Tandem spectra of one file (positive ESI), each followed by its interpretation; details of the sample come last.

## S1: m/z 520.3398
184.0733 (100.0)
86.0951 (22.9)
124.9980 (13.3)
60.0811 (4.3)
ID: C26H51NO7P+; most likely C26H51NO7P as [M]+. No structure assigned. Estimated probability 0.83. Observed at 15.7 min.
Peak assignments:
  m/z 60.0811 C3H10N+
  m/z 86.0951 C5H12N+
  m/z 184.0733 C5H15NO4P+

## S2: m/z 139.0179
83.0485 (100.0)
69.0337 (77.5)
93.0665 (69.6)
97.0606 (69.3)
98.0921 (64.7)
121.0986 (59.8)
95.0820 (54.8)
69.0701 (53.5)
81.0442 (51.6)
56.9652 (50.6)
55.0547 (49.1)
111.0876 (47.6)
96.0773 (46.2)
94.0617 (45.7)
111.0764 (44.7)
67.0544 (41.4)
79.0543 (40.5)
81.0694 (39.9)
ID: Reads as inorganic or metal-containing ion. A better scan would help confirm this. Estimated probability 0.78. Observed at 15.6 min.

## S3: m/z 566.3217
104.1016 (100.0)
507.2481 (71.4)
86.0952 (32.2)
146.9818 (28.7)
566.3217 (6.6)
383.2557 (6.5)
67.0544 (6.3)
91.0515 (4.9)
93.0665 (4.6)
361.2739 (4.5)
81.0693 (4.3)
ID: Ion formula C28H50NNaO7P+; adduct and structure open. Observed at 15.6 min.

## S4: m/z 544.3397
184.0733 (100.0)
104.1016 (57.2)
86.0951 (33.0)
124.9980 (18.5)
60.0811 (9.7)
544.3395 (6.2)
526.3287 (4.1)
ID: A weak lead: LPC 20:4, C28H50NO7P, [M+H]+. Estimated probability 0.62. Observed at 15.6 min.
Peak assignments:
  m/z 60.0811 C3H10N+
  m/z 86.0951 C5H12N+
  m/z 184.0733 C5H15NO4P+
  m/z 544.3395 C28H51NO7P+ (precursor)

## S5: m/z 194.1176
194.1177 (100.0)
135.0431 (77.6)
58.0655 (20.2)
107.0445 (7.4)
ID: [M]+ of C11H16NO2; best candidate, uncertain: (4-carboxyphenyl)methyl-trimethylazanium, C[N+](C)(C)Cc1ccc(C(=O)O)cc1. Estimated probability 0.58. Observed at 15.5 min.
Possible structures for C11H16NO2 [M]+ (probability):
  (4-carboxyphenyl)methyl-trimethylazanium, C[N+](C)(C)Cc1ccc(C(=O)O)cc1, p=0.58
  (3-carboxyphenyl)methyl-trimethylazanium, C[N+](C)(C)Cc1cccc(C(=O)O)c1, p=0.06
  other, p=0.36
Peak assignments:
  m/z 58.0655 C3H8N+
  m/z 135.0431 C8H7O2+
  m/z 194.1177 C11H16NO2+ (precursor)

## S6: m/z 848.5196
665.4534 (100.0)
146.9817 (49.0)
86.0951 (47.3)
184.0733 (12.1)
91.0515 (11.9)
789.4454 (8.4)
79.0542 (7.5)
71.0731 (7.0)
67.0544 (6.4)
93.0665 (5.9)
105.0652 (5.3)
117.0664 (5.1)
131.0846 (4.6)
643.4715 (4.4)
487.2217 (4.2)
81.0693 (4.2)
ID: C48H76NNaO8P+; most likely C48H76NO8P as [M+Na]+. No structure assigned. Estimated probability 0.96. Observed at 15.6 min.
Peak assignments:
  m/z 67.0544 C5H7+
  m/z 79.0542 C6H7+
  m/z 81.0693 C6H9+
  m/z 86.0951 C5H12N+
  m/z 131.0846 C10H11+
  m/z 146.9817 C2H5NaO4P+
  m/z 487.2217 C27H36O6P+
  m/z 665.4534 C45H61O4+

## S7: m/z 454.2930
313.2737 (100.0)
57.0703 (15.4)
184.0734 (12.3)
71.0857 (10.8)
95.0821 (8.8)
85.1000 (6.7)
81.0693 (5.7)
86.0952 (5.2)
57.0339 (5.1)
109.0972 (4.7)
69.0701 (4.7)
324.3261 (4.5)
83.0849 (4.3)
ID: Ion formula C21H45NO7P+; adduct and structure open. Observed at 15.7 min.

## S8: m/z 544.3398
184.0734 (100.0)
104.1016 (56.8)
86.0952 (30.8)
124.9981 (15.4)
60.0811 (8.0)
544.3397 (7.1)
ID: A weak lead: LPC 20:4, C28H50NO7P, [M+H]+. Another ion of the same compound would help confirm this. Estimated probability 0.51. Observed at 15.7 min.
Peak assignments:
  m/z 60.0811 C3H10N+
  m/z 86.0952 C5H12N+
  m/z 184.0734 C5H15NO4P+
  m/z 544.3397 C28H51NO7P+ (precursor)

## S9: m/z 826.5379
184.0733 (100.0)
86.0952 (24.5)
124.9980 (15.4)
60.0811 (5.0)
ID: Tentative composition C46H78NNaO8P+. Another ion of the same compound would help confirm this. Estimated probability 0.85. Observed at 15.6 min.
Peak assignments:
  m/z 60.0811 C3H10N+
  m/z 86.0952 C5H12N+

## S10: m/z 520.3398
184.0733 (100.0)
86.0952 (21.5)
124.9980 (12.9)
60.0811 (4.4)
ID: Probably LPC 18:2, C26H50NO7P, as [M+H]+. Another ion of the same compound would help confirm this. Estimated probability 0.77. Observed at 15.6 min.
Peak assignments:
  m/z 60.0811 C3H10N+
  m/z 86.0952 C5H12N+
  m/z 184.0733 C5H15NO4P+

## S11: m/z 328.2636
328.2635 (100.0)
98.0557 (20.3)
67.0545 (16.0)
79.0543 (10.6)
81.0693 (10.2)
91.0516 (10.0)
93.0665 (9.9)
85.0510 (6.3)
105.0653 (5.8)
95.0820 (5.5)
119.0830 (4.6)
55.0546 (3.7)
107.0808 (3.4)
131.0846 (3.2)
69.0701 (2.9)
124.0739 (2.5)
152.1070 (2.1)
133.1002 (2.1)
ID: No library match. Formula: undetermined. Small ions: 133.1002 C10H13+, 131.0846 C10H11+, 107.0808 C3H11N2O2+, 105.0653 C3H9N2O2+, 81.0693 C6H9+, 79.0543 C6H7+. Observed at 15.5 min.

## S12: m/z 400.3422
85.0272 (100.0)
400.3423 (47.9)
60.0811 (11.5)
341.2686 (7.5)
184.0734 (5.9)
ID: Tentative composition C23H46NO4+. This spectrum alone may not be enough to confirm it. Estimated probability 0.57. Observed at 15.5 min.
Peak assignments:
  m/z 60.0811 C3H10N+
  m/z 85.0272 C4H5O2+
  m/z 400.3423 C23H46NO4+ (precursor)

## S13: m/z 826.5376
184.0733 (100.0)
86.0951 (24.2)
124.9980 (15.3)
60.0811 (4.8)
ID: Tentative composition C46H78NNaO8P+. Another ion of the same compound would help confirm this. Estimated probability 0.75. Observed at 15.7 min.
Peak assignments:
  m/z 60.0811 C3H10N+
  m/z 86.0951 C5H12N+

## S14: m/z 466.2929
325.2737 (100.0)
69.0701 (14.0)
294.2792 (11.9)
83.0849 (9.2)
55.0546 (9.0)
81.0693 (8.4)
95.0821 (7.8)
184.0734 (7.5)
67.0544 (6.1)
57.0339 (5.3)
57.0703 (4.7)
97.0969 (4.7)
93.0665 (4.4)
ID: Ion formula C22H45NO7P+; adduct and structure open. Observed at 15.5 min.

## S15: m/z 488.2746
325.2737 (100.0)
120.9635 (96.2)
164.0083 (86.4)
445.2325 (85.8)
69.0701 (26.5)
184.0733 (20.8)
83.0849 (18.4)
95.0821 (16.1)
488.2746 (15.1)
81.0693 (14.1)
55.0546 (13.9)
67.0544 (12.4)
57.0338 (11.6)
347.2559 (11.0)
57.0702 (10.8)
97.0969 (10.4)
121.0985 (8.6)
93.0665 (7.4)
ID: Ion formula C22H44NNaO7P+; adduct and structure open. Observed at 15.7 min.

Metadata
Source: Caenorhabditis elegans
Instrument: Q Exactive HF
Preparation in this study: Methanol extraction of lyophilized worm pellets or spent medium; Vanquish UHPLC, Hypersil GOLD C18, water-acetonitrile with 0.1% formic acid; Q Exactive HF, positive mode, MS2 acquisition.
Genotype: cest-33 mutant
Material: worm body (endo-metabolome)
Method: positive ion mode
Project: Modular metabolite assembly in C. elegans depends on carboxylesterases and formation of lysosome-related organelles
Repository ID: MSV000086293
